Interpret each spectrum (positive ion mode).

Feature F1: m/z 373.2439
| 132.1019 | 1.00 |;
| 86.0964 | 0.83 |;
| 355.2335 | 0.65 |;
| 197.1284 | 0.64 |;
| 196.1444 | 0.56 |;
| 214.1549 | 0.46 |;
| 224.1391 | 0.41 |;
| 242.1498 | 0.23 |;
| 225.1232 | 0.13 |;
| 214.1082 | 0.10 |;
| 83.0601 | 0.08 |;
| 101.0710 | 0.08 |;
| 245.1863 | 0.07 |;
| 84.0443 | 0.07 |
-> Tentatively Gln-Leu-Ile, CCC(C)C(NC(=O)C(CC(C)C)NC(=O)C(N)CCC(N)=O)C(=O)O or a related isomer (C17H32N4O5, [M+H]+). RT 575 s.
Annotated peaks: 355.2335 C17H31N4O4+ | 245.1863 C12H25N2O3+ | 242.1498 C11H20N3O3+ | 225.1232 C11H17N2O3+ | 224.1391 C11H18N3O2+ | 214.1549 C10H20N3O2+ | 214.1082 C10H16NO4+ | 197.1284 C10H17N2O2+ | 196.1444 C10H18N3O+ | 132.1019 C6H14NO2+ | 101.0710 C4H9N2O+ | 86.0964 C5H12N+ | 84.0443 C4H6NO+ | 83.0601 C4H7N2+
Chance of each structure for C17H32N4O5 [M+H]+: Gln-Ile-Leu, CCC(C)C(NC(=O)C(N)CCC(N)=O)C(=O)NC(CC(C)C)C(=O)O: 13% | Gln-Leu-Leu, CC(C)CC(NC(=O)C(CC(C)C)NC(=O)C(N)CCC(N)=O)C(=O)O: 12% | Gln-Leu-Ile, CCC(C)C(NC(=O)C(CC(C)C)NC(=O)C(N)CCC(N)=O)C(=O)O: 8% | Gln-Ile-Ile, CCC(C)C(NC(=O)C(NC(=O)C(N)CCC(N)=O)C(C)CC)C(=O)O: 6% | something else: 61%

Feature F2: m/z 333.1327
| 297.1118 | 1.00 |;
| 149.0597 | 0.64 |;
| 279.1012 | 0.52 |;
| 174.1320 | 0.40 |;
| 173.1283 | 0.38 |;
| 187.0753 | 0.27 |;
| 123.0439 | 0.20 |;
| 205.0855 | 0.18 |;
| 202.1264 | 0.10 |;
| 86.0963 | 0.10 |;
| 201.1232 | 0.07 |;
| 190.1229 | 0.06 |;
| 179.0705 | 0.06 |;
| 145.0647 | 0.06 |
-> Best ion formula, uncertain: C18H21O6+. This scan alone may not settle the call. RT 571 s.
Annotated peaks: 297.1118 C18H17O4+ | 279.1012 C18H15O3+ | 205.0855 C12H13O3+ | 187.0753 C12H11O2+ | 179.0705 C10H11O3+ | 149.0597 C9H9O2+ | 145.0647 C10H9O+ | 123.0439 C7H7O2+

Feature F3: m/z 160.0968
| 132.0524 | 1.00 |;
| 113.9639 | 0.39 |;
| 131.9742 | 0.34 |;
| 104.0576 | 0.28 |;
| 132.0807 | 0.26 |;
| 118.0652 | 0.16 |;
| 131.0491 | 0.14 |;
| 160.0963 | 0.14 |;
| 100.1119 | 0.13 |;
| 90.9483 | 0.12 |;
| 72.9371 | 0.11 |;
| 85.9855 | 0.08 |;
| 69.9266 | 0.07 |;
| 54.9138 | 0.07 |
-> Best ion formula, uncertain: C7H14NO3+. This scan alone may not settle the call. RT 585 s.

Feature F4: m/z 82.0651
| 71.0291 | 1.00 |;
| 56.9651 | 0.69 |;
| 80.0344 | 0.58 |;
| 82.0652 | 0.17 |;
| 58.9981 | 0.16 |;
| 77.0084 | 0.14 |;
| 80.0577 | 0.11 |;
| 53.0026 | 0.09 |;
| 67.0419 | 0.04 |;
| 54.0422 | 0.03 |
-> Ion formula C5H8N+; adduct and structure open. Another ion of the same compound would help confirm this. Some main peaks are unassigned, so the spectrum may be mixed. RT 580 s.

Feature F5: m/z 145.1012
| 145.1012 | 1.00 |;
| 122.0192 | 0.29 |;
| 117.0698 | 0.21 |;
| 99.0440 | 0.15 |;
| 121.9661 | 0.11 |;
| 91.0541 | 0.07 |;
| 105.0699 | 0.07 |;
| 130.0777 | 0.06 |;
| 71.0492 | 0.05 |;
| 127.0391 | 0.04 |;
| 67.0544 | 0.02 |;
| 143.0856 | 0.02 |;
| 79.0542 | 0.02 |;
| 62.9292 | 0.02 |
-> Ion formula C11H13+; adduct and structure open. RT 583 s.

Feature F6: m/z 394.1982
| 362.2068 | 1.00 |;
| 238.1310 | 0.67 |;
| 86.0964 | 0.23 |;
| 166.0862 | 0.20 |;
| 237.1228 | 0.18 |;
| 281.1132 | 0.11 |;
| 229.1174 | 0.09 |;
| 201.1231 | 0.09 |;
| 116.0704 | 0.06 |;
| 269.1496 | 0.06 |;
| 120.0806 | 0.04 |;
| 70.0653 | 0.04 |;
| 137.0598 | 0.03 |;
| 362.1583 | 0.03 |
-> Best ion formula, uncertain: C19H28N3O6+. RT 588 s.
Annotated peaks: 281.1132 C13H17N2O5+ | 269.1496 C13H21N2O4+ | 238.1310 C12H18N2O3+• | 237.1228 C12H17N2O3+ | 229.1174 C10H17N2O4+ | 201.1231 C9H17N2O3+ | 166.0862 C9H12NO2+ | 120.0806 C8H10N+ | 116.0704 C5H10NO2+ | 86.0964 C5H12N+ | 70.0653 C4H8N+
Chance of each structure for C19H27N3O6 [M+H]+: Ile-Asp-Phe, CCC(C)C(N)C(=O)NC(CC(=O)O)C(=O)NC(Cc1ccccc1)C(=O)O: 6% | Leu-Asp-Phe, CC(C)CC(N)C(=O)NC(CC(=O)O)C(=O)NC(Cc1ccccc1)C(=O)O: 4% | something else: 90%

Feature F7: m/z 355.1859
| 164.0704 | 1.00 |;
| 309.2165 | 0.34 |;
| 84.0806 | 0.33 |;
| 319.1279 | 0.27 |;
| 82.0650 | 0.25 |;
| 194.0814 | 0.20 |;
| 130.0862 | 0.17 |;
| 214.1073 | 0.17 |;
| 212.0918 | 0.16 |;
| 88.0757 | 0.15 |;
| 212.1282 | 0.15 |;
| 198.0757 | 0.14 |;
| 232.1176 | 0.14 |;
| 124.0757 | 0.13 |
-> Best ion formula, uncertain: C17H27N2O6+. Another ion of the same compound would help confirm this. RT 577 s.
Annotated peaks: 232.1176 C10H18NO5+ | 214.1073 C10H16NO4+ | 212.1282 C11H18NO3+ | 212.0918 C10H14NO4+ | 198.0757 C9H12NO4+ | 194.0814 C10H12NO3+ | 164.0704 C9H10NO2+ | 130.0862 C6H12NO2+ | 124.0757 C7H10NO+ | 88.0757 C4H10NO+ | 84.0806 C5H10N+ | 82.0650 C5H8N+

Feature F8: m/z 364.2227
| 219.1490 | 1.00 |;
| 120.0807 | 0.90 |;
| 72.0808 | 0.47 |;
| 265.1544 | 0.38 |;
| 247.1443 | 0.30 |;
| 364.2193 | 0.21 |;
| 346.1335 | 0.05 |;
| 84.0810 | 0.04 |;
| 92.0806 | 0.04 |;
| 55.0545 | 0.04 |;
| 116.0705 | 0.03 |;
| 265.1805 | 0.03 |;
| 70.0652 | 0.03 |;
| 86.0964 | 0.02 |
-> Tentatively Val-Phe-Val, CC(C)C(N)C(=O)NC(Cc1ccccc1)C(=O)NC(C(=O)O)C(C)C or a related isomer (C19H29N3O4, [M+H]+). RT 577 s.
Annotated peaks: 364.2193 C19H30N3O4+ precursor | 265.1544 C14H21N2O3+ | 247.1443 C14H19N2O2+ | 219.1490 C13H19N2O+ | 120.0807 C8H10N+ | 72.0808 C4H10N+
Chance of each structure for C19H29N3O4 [M+H]+: Phe-Val-Val, CC(C)C(NC(=O)C(NC(=O)C(N)Cc1ccccc1)C(C)C)C(=O)O: 30% | Val-Phe-Val, CC(C)C(N)C(=O)NC(Cc1ccccc1)C(=O)NC(C(=O)O)C(C)C: 5% | something else: 65%

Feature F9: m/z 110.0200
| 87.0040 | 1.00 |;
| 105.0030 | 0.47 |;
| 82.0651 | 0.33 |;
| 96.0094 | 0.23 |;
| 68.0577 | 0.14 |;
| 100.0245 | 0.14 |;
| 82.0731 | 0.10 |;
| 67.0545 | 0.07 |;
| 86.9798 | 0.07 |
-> Probably not a sample metabolite as such: magnesium adduct ion, MgC2H4N3O+. This scan alone may not settle the call. RT 585 s.

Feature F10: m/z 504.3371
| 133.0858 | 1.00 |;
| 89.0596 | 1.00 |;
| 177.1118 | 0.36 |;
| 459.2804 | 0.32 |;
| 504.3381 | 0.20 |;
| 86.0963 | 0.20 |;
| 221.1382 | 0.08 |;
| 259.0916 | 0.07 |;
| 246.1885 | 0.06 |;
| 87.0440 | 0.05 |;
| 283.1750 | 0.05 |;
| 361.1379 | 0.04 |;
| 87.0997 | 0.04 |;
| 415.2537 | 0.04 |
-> [M+NH4]+ of C22H46O11; best candidate, uncertain: CCOCCOCCOCCOCCOCCOCCOCCOCCOCCOCCO. RT 573 s.
Annotated peaks: 504.3381 C22H50NO11+ precursor | 459.2804 C20H43O11+ | 415.2537 C18H39O10+ | 283.1750 C12H27O7+ | 221.1382 C10H21O5+ | 177.1118 C8H17O4+ | 133.0858 C6H13O3+ | 89.0596 C4H9O2+ | 87.0440 C4H7O2+
Chance of each structure for C22H46O11 [M+NH4]+: CCOCCOCCOCCOCCOCCOCCOCCOCCOCCOCCO: 62% | OCCOCCOCCOCCOCCCCOCCOCCOCCOCCOCCO: 3% | something else: 35%

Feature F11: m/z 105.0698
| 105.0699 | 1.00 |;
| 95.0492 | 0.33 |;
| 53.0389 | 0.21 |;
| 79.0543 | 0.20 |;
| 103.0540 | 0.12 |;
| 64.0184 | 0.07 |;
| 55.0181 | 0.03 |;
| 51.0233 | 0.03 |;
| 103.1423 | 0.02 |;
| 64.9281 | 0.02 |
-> Ion formula C8H9+; adduct and structure open. RT 583 s.

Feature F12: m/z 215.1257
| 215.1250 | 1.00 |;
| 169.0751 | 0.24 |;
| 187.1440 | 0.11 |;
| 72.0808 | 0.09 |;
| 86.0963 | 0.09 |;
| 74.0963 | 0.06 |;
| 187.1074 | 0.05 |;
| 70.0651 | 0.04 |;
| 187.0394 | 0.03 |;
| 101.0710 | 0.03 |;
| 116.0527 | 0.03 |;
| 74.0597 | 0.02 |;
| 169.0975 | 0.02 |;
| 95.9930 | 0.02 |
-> Low-mass fragments fit 169.0975 C8H13N2O2+, 86.0963 C5H12N+, 74.0963 C4H12N+, 72.0808 C4H10N+, 70.0651 C4H8N+. No confident formula. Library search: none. RT 571 s.

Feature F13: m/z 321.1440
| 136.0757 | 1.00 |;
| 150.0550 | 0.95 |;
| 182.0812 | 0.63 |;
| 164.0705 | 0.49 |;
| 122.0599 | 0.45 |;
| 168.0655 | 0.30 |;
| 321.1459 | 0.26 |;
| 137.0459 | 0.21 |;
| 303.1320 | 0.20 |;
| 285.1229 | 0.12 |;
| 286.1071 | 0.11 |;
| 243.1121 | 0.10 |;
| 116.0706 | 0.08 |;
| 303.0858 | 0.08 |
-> Best ion formula, uncertain: C16H21N2O5+. This scan alone may not settle the call. RT 572 s.
Annotated peaks: 321.1459 C16H21N2O5+ precursor | 286.1071 C16H16NO4+ | 285.1229 C16H17N2O3+ | 243.1121 C14H15N2O2+ | 182.0812 C9H12NO3+ | 168.0655 C8H10NO3+ | 164.0705 C9H10NO2+ | 150.0550 C8H8NO2+ | 136.0757 C8H10NO+ | 122.0599 C7H8NO+ | 116.0706 C5H10NO2+

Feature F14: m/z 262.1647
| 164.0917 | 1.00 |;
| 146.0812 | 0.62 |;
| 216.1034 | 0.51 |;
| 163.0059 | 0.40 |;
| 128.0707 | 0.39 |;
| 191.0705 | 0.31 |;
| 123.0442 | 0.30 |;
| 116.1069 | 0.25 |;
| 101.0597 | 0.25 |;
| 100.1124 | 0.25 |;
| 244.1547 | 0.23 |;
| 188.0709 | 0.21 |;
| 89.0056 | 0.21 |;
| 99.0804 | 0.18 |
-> Best ion formula, uncertain: C12H24NO5+. RT 586 s.
Annotated peaks: 244.1547 C12H22NO4+ | 164.0917 C6H14NO4+ | 146.0812 C6H12NO3+ | 128.0707 C6H10NO2+ | 123.0442 C7H7O2+ | 116.1069 C6H14NO+ | 101.0597 C5H9O2+ | 100.1124 C6H14N+ | 99.0804 C6H11O+
Chance of each structure for C12H23NO5 [M+H]+: CCCCCC(=O)NC1CC(O)C(O)C(O)C1O: 24% | something else: 76%

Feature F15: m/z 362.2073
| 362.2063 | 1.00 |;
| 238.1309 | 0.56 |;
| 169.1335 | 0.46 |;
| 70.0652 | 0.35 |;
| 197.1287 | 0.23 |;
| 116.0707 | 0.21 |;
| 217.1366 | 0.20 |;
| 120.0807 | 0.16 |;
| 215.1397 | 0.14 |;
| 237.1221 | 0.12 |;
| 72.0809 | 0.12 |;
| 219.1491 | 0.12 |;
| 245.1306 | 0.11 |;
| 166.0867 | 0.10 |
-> Ion C19H28N3O4+, likely [M+H]+ of C19H27N3O4; structure open. RT 579 s.
Annotated peaks: 362.2063 C19H28N3O4+ precursor | 238.1309 C12H18N2O3+• | 219.1491 C13H19N2O+ | 215.1397 C10H19N2O3+ | 197.1287 C10H17N2O2+ | 169.1335 C9H17N2O+ | 166.0867 C9H12NO2+ | 120.0807 C8H10N+ | 116.0707 C5H10NO2+ | 72.0809 C4H10N+ | 70.0652 C4H8N+

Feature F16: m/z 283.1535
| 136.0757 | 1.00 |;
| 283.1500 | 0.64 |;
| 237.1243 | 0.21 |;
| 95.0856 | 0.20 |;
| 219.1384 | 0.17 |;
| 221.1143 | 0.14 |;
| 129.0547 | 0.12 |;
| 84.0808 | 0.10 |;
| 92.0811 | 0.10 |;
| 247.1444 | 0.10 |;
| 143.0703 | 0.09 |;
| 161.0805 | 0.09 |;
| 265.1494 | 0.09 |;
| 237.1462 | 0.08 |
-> Neutral losses: CH2O2 + H2O to 219.1384. Low-mass fragments fit 143.0703 C7H11O3+, 136.0757 C8H10NO+, 129.0547 C6H9O3+, 95.0856 C7H11+, 84.0808 C5H10N+. No confident formula. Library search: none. RT 577 s.

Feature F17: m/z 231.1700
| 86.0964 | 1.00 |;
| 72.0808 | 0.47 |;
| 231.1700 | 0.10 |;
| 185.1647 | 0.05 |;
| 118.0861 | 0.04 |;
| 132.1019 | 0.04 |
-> Tentatively H-Ile-Val-OH, CCC(C)C(N)C(=O)NC(C(=O)O)C(C)C or a related isomer (C11H22N2O3, [M+H]+). Class: Carboxylic acids and derivatives. RT 577 s.
Annotated peaks: 231.1700 C11H23N2O3+ precursor | 185.1647 C10H21N2O+ | 118.0861 C5H12NO2+ | 86.0964 C5H12N+ | 72.0808 C4H10N+
Chance of each structure for C11H22N2O3 [M+H]+: H-Ile-Val-OH, CCC(C)C(N)C(=O)NC(C(=O)O)C(C)C: 26% | Leucylvaline, CC(C)CC(N)C(=O)NC(C(=O)O)C(C)C: 6% | something else: 68%

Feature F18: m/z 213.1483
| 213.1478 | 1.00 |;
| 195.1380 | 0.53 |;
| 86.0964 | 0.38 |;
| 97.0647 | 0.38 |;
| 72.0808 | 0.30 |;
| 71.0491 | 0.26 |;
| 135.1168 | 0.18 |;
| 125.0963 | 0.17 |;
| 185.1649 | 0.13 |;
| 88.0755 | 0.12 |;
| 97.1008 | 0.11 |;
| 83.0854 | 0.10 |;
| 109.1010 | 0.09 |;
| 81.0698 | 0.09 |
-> Neutral losses: H2O to 195.1380. Low-mass fragments fit 135.1168 C10H15+, 125.0963 C8H13O+, 109.1010 C8H13+, 97.1008 C7H13+, 97.0647 C6H9O+, 83.0854 C6H11+, 81.0698 C6H9+, 71.0491 C4H7O+. No confident formula. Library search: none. RT 587 s.

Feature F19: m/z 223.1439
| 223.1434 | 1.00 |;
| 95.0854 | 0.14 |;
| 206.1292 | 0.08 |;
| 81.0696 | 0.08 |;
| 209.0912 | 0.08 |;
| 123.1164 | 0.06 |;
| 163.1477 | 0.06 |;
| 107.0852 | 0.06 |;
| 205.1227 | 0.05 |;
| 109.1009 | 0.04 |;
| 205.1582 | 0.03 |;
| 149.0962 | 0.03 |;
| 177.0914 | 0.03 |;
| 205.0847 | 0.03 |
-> Best ion formula, uncertain: C12H19N2O2+. RT 580 s.
Annotated peaks: 223.1434 C12H19N2O2+ precursor | 177.0914 C11H13O2+ | 149.0962 C10H13O+ | 123.1164 C9H15+ | 109.1009 C8H13+ | 107.0852 C8H11+ | 95.0854 C7H11+ | 81.0696 C6H9+

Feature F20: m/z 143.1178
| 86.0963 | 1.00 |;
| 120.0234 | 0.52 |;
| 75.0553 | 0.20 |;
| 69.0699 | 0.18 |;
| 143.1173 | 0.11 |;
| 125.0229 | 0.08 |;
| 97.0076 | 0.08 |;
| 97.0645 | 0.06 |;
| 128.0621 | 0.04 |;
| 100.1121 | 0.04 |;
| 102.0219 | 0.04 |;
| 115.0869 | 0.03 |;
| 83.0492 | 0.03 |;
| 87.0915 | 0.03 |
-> Best ion formula, uncertain: C7H15N2O+. Possibly formed in the source. RT 576 s.
Annotated peaks: 143.1173 C7H15N2O+ precursor | 97.0645 C6H9O+ | 86.0963 C5H12N+ | 75.0553 C2H7N2O+ | 69.0699 C5H9+

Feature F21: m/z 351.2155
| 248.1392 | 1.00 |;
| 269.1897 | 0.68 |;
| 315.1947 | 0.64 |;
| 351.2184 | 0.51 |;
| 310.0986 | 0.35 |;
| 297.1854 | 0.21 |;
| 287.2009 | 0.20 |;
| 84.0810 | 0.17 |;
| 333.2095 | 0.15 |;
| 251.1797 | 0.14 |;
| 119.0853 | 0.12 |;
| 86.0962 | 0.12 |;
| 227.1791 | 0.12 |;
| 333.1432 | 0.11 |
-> Neutral losses: 2 H2O to 315.1947, CH2O2 + H2O to 287.2009. Low-mass fragments fit 119.0853 C9H11+, 86.0962 C5H12N+, 84.0810 C5H10N+. No confident formula. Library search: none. RT 585 s.

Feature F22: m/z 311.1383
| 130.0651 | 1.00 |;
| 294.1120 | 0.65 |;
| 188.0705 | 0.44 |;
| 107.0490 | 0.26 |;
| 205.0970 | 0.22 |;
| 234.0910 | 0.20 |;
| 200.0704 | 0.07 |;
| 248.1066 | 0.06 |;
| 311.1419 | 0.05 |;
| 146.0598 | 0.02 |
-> Tentatively O=C(O)C(Cc1c[nH]c2ccccc12)NCc1ccc(O)cc1 or a related isomer (C18H18N2O3, [M+H]+). RT 577 s.
Annotated peaks: 311.1419 C18H19N2O3+ precursor | 294.1120 C18H16NO3+ | 248.1066 C17H14NO+ | 234.0910 C16H12NO+ | 205.0970 C11H13N2O2+ | 200.0704 C12H10NO2+ | 188.0705 C11H10NO2+ | 130.0651 C9H8N+ | 107.0490 C7H7O+
Chance of each structure for C18H18N2O3 [M+H]+: O=C(O)C(Cc1c[nH]c2ccccc12)NCc1ccc(O)cc1: 31% | something else: 69%

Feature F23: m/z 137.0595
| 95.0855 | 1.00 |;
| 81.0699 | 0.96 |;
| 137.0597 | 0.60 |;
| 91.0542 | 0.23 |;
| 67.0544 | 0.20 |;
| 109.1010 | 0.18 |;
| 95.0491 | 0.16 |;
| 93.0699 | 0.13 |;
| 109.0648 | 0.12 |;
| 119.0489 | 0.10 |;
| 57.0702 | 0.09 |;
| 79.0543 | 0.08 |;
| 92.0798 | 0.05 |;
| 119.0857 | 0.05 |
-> Ion formula C8H9O2+; adduct and structure open. RT 582 s.
Annotated peaks: 137.0597 C8H9O2+ precursor | 119.0489 C8H7O+ | 109.0648 C7H9O+ | 95.0491 C6H7O+ | 93.0699 C7H9+ | 91.0542 C7H7+ | 81.0699 C6H9+ | 79.0543 C6H7+ | 67.0544 C5H7+
Chance of each structure for C8H8O2 [M+H]+: Phenylacetic acid, O=C(O)Cc1ccccc1: 6% | 3a,4,6,6a-tetrahydropentalene-1,5-dione, O=C1CC2C=CC(=O)C2C1: 4% | 1-methylidene-5,6-dihydro-4H-cyclopenta[c]furan-3-one, C=C1OC(=O)C2=C1CCC2: 4% | 4-oxatricyclo[4.2.1.03,7]non-1-en-5-one, O=C1OC2C=C3CC1C2C3: 3% | something else: 83%

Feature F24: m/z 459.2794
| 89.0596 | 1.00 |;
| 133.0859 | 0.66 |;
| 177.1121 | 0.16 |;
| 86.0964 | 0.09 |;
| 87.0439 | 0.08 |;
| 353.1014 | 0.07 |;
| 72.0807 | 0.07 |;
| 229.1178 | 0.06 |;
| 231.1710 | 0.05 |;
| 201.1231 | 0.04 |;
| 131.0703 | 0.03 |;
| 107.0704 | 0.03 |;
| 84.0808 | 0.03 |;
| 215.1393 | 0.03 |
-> [M+H]+ of C20H42O11, probably decaethylene glycol, OCCOCCOCCOCCOCCOCCOCCOCCOCCOCCO. RT 573 s.
Annotated peaks: 177.1121 C8H17O4+ (*CCOCCOCCOCCO) | 133.0859 C6H13O3+ (*CCOCCOCCO) | 89.0596 C4H9O2+ (*CCOCCO) | 87.0439 C4H7O2+
Chance of each structure for C20H42O11 [M+H]+: decaethylene glycol, OCCOCCOCCOCCOCCOCCOCCOCCOCCOCCO: 88% | something else: 12%

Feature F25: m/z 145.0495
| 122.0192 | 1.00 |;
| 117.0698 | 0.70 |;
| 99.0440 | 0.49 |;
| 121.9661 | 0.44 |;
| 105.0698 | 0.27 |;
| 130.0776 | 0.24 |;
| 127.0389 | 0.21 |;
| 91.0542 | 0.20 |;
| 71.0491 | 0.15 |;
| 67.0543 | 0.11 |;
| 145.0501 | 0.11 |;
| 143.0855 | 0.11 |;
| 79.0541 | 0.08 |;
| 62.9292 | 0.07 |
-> Ion formula C6H9O4+; adduct and structure open. RT 582 s.

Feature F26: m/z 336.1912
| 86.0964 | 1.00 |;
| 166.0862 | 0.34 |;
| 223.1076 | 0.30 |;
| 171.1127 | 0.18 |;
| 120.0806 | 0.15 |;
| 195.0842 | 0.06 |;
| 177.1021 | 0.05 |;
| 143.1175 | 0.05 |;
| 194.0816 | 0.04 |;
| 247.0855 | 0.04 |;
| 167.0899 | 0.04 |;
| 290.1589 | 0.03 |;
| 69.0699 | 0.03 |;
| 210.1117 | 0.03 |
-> Tentatively Ile-Gly-Phe, CCC(C)C(N)C(=O)NCC(=O)NC(Cc1ccccc1)C(=O)O or a related isomer (C17H25N3O4, [M+H]+). Class: Polypeptides. RT 586 s.
Annotated peaks: 223.1076 C11H15N2O3+ | 194.0816 C10H12NO3+ | 177.1021 C10H13N2O+ | 171.1127 C8H15N2O2+ | 166.0862 C9H12NO2+ | 143.1175 C7H15N2O+ | 120.0806 C8H10N+ | 86.0964 C5H12N+
Chance of each structure for C17H25N3O4 [M+H]+: Ile-Gly-Phe, CCC(C)C(N)C(=O)NCC(=O)NC(Cc1ccccc1)C(=O)O: 59% | Leu-Gly-Phe, CC(C)CC(N)C(=O)NCC(=O)NC(Cc1ccccc1)C(=O)O: 15% | something else: 26%

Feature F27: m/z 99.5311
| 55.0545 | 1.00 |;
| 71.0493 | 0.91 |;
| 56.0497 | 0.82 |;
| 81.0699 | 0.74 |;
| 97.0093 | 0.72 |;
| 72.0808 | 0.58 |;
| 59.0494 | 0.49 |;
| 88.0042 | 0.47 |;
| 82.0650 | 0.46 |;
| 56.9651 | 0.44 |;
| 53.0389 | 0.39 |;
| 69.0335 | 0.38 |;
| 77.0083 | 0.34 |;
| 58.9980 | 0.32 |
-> No confident formula. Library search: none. RT 572 s.

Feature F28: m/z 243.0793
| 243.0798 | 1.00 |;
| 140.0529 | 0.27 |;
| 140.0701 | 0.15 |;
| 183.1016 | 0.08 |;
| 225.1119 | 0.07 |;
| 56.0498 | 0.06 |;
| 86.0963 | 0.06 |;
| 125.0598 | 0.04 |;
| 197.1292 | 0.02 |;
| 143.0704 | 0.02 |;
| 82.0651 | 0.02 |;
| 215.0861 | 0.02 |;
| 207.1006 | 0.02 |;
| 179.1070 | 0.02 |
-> Best ion formula, uncertain: C10H15N2O3S+. RT 576 s.
Annotated peaks: 243.0798 C10H15N2O3S+ precursor | 183.1016 C10H15O3+ | 143.0704 C7H11O3+ | 140.0701 C7H10NO2+ | 140.0529 C7H10NS+ | 125.0598 C7H9O2+ | 86.0963 C5H12N+ | 82.0651 C5H8N+ | 56.0498 C3H6N+

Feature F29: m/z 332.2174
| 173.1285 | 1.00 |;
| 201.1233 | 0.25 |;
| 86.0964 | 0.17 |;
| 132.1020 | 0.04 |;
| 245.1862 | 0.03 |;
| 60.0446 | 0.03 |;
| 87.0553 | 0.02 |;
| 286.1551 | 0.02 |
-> Tentatively Ser-Ile-Leu, CCC(C)C(NC(=O)C(N)CO)C(=O)NC(CC(C)C)C(=O)O or a related isomer (C15H29N3O5, [M+H]+). RT 584 s.
Annotated peaks: 201.1233 C9H17N2O3+ | 173.1285 C8H17N2O2+ | 132.1020 C6H14NO2+ | 86.0964 C5H12N+
Chance of each structure for C15H29N3O5 [M+H]+: Ser-Ile-Ile, CCC(C)C(NC(=O)C(NC(=O)C(N)CO)C(C)CC)C(=O)O: 16% | Ser-Ile-Leu, CCC(C)C(NC(=O)C(N)CO)C(=O)NC(CC(C)C)C(=O)O: 10% | Ser-Leu-Leu, CC(C)CC(NC(=O)C(CC(C)C)NC(=O)C(N)CO)C(=O)O: 4% | Ser-Leu-Ile, CCC(C)C(NC(=O)C(CC(C)C)NC(=O)C(N)CO)C(=O)O: 4% | something else: 66%

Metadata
Species: Homo sapiens
Preparation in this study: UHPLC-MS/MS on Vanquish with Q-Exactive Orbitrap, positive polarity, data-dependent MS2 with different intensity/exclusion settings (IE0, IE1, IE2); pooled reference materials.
Treatment: omnivore diet
Extract: wet
Material: stool
Method: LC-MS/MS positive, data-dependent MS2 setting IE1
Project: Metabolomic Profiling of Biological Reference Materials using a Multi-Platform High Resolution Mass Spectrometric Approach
